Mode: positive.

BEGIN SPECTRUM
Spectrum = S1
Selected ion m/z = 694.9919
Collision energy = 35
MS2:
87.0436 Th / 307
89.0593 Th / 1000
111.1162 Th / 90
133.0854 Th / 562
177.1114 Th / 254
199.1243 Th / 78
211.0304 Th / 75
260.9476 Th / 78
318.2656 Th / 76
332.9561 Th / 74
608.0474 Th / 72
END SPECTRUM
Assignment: Not annotated. RT = 122 s

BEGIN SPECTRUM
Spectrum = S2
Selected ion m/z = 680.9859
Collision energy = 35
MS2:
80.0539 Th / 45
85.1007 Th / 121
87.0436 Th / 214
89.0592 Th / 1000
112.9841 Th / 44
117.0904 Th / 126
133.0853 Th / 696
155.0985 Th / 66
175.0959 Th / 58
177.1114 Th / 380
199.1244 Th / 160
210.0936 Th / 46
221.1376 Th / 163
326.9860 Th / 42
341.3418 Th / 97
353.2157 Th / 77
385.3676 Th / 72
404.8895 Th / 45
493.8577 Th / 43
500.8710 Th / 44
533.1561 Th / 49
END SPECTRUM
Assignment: Unassigned. The spectrum may be mixed. RT = 123 s

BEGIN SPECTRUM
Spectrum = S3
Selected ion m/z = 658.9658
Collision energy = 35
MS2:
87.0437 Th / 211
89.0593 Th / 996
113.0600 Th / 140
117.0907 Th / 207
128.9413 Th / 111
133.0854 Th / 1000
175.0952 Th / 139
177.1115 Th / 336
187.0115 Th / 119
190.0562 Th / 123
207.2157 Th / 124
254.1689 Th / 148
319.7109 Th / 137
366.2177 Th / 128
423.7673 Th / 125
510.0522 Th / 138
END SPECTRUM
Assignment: Not annotated. The spectrum may be mixed. RT = 123 s

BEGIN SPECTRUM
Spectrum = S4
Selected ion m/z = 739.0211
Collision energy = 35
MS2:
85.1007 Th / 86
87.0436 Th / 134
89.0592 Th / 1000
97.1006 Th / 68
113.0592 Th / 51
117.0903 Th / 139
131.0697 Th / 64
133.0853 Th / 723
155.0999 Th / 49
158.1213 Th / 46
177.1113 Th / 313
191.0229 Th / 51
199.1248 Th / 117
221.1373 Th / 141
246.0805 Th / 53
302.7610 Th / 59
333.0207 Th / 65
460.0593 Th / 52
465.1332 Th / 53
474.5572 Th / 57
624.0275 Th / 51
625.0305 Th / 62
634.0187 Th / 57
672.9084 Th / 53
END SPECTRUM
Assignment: Unassigned. The spectrum may be mixed. RT = 123 s

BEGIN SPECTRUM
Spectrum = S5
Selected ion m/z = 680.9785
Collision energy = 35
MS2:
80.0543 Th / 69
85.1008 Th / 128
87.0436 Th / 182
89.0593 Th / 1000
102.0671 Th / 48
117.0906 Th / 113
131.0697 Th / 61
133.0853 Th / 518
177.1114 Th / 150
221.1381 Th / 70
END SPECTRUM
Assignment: Unknown. The spectrum may be mixed. RT = 123 s

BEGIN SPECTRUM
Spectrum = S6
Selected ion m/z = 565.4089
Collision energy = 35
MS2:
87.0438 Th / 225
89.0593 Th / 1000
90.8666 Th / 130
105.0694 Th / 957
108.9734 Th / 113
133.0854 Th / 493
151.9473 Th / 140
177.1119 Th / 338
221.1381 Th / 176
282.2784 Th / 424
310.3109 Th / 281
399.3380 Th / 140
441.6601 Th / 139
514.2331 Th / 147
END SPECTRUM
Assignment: Unassigned. RT = 124 s

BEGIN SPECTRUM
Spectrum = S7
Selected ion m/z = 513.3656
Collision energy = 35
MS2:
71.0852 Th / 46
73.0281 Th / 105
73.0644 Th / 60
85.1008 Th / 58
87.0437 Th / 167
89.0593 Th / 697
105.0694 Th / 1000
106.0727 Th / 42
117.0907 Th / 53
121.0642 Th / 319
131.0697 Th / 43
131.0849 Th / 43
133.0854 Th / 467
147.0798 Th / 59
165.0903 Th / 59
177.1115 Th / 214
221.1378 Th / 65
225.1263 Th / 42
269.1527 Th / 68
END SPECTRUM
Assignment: Likely multiply charged ion. This ion alone may not settle the call. The spectrum may be mixed. RT = 124 s

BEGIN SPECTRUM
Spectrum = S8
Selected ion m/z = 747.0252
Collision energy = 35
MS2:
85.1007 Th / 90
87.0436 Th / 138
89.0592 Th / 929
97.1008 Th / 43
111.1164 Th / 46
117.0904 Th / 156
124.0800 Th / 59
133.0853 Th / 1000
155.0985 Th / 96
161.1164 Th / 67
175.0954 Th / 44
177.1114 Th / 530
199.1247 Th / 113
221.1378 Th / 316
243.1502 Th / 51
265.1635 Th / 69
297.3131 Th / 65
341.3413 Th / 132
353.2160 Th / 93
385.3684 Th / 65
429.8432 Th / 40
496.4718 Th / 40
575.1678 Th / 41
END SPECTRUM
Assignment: Unknown. RT = 124 s

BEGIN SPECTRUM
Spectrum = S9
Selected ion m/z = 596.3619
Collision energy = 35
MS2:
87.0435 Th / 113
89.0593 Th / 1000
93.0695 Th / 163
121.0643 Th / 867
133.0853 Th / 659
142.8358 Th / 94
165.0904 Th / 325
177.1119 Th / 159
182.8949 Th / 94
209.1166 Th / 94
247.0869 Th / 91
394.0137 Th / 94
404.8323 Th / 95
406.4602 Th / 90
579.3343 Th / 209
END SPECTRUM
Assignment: [M+NH4]+ of C28H50O12, probably OCCOCCOCCOCCOCCOCCOCCOCCOCCOCCOCCOc1ccccc1. RT = 124 s.
Fragment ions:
579.3343 C28H51O12+ (NH3 lost)
209.1166 C12H17O3+ (*CCOCCOCCOc1ccccc1)
177.1119 C8H17O4+ (*CCOCCOCCOCCO)
165.0904 C10H13O2+ (*CCOCCOc1ccccc1)
133.0853 C6H13O3+ (*CCOCCOCCO)
121.0643 C8H9O+ (*CCOc1ccccc1)
93.0695 C7H9+
89.0593 C4H9O2+ (*CCOCCO)
87.0435 C4H7O2+
Structure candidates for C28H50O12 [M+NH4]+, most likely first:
OCCOCCOCCOCCOCCOCCOCCOCCOCCOCCOCCOc1ccccc1 (0.75)
other (0.25)

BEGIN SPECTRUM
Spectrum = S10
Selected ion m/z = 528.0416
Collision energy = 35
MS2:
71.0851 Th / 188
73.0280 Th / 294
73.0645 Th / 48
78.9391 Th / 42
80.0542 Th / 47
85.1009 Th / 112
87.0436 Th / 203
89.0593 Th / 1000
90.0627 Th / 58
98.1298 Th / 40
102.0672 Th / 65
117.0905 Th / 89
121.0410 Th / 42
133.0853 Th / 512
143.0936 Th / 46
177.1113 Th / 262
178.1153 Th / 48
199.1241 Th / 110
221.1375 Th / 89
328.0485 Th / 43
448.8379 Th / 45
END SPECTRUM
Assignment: Likely multiply charged ion. This ion alone may not settle the call. The spectrum may be mixed. RT = 125 s

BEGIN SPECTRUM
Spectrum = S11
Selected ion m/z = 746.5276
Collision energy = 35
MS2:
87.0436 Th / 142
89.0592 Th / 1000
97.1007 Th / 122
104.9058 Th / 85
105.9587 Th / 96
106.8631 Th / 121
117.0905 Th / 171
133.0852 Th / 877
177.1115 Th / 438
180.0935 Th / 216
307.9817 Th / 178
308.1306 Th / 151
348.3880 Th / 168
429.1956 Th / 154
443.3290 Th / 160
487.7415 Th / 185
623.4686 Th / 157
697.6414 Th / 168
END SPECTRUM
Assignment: Not annotated. RT = 125 s

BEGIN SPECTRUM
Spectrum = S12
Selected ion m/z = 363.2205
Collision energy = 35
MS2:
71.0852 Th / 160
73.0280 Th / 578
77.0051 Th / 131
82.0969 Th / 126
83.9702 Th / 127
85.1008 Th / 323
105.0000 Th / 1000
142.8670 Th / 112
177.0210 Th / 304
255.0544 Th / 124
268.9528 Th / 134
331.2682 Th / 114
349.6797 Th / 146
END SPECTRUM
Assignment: Unknown. RT = 125 s

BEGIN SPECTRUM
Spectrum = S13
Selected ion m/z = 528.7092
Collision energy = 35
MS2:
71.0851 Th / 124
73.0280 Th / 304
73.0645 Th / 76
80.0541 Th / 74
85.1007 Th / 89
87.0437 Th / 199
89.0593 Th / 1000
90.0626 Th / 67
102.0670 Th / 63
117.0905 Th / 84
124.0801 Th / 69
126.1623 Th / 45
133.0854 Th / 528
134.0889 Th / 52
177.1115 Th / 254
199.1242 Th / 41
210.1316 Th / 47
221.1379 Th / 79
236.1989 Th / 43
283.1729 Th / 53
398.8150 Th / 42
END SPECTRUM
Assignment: No confident match or formula. The spectrum may be mixed. RT = 125 s

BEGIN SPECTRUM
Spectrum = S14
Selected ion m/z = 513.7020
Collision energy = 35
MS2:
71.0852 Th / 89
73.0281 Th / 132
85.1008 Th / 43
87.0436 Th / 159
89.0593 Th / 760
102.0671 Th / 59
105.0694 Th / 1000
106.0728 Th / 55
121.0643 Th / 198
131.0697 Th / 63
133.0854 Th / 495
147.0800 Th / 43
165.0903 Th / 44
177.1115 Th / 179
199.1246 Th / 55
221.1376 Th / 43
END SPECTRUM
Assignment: No annotation. The spectrum may be mixed. RT = 125 s

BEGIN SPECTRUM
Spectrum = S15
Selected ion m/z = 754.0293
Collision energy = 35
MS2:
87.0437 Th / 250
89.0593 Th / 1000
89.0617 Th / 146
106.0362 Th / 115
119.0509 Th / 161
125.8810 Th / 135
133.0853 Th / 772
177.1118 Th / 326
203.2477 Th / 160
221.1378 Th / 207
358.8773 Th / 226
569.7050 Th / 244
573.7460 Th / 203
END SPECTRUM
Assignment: Not annotated. RT = 126 s

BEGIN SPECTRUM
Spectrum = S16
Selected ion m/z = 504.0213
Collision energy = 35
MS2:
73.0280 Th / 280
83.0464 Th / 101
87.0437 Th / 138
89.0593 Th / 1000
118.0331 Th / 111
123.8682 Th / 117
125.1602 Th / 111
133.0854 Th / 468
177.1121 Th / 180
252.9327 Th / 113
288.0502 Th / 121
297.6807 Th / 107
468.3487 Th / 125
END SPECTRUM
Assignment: Unknown. The spectrum may be mixed. RT = 127 s

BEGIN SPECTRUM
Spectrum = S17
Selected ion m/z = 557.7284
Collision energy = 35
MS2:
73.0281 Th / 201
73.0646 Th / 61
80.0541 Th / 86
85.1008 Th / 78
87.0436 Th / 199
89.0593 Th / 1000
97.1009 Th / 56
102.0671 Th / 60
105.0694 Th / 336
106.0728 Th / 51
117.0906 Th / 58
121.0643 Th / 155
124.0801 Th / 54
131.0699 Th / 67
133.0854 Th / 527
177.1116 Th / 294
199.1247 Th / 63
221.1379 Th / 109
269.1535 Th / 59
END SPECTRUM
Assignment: No confident match or formula. The spectrum may be mixed. RT = 127 s

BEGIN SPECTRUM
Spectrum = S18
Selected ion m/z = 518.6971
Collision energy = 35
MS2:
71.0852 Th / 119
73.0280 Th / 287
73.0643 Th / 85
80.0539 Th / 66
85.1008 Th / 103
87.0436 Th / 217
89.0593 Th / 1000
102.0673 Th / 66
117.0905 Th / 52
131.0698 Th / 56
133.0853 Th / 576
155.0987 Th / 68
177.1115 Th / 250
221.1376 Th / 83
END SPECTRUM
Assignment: No annotation. The spectrum may be mixed. RT = 128 s

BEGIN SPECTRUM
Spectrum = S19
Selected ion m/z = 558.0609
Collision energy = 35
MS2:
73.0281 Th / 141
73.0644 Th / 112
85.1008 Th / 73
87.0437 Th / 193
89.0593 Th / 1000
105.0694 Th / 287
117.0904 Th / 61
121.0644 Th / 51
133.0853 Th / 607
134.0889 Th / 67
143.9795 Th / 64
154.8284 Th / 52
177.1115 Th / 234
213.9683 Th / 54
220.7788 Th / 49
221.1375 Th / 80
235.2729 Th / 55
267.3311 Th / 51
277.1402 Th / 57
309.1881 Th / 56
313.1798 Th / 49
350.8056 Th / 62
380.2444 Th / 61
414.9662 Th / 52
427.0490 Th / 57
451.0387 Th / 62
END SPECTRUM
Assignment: No confident match or formula. The spectrum may be mixed. RT = 128 s

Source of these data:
Organism or sample type: Homo sapiens
Mass spectrometer: Obitrap ID-X Tribrid
Run details: material: tibial bone; time: 2-10 days (fresh, pre-placement); method: HILIC, positive ESI, metabolomics; decomposition stage: Fresh; clinical group: deceased body donor
Dataset: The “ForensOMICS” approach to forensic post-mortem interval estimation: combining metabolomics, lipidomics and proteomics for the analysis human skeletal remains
